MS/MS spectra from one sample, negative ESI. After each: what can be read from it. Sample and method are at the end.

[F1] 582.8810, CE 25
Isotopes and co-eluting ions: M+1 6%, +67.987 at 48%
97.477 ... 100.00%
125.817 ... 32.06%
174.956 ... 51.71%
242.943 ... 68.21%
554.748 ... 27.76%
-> Reads as inorganic or metal-containing ion. A better scan would help confirm this. Elutes at 23.5 min.

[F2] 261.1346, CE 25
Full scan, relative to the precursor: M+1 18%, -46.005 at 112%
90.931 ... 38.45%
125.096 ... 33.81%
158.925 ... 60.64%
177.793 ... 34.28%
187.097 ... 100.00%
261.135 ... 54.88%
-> Tentative composition C12H21O6-. Elutes at 23.5 min.
Peak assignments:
  125.096 C8H13O-
  187.097 C9H15O4- loss of C3H6O2
  261.135 precursor

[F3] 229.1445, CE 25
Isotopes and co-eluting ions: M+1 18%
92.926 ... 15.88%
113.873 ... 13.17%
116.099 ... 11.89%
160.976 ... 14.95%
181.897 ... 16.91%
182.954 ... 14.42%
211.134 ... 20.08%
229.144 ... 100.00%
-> Ion formula C12H21O4-; adduct and structure open. A better scan would help confirm this. Elutes at 23.6 min.

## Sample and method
Acquired on: Thermo Q Exactive Orbitrap
Sample: run type: pooled QC; method: negative ion mode; sample source: Renal cancer cells (RCC4) Factor Value[Ion; chromatography: Reversed phase; ACQUITY UPLC CSH C18 (150 x 2.1mm,1.7um); material: Renal cancer cells (RCC4)
Dataset: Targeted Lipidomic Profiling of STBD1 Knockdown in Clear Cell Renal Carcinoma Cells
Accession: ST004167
